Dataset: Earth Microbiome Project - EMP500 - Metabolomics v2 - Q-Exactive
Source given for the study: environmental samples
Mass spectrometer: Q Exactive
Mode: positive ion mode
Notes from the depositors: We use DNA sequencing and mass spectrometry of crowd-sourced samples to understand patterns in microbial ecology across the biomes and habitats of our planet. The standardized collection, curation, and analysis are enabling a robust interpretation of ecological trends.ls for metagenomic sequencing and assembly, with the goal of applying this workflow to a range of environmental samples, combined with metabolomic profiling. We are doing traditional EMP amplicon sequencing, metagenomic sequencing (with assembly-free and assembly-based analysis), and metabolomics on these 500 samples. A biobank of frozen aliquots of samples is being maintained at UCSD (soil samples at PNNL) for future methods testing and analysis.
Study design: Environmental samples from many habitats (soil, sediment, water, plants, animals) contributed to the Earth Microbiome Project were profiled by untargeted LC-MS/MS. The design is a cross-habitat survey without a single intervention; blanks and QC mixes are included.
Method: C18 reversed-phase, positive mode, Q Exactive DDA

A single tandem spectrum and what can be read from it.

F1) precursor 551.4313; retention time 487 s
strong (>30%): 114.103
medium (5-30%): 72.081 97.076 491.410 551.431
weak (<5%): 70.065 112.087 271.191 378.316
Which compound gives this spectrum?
Ion formula probably C33H59O6+. Another ion of the same compound would help confirm this.
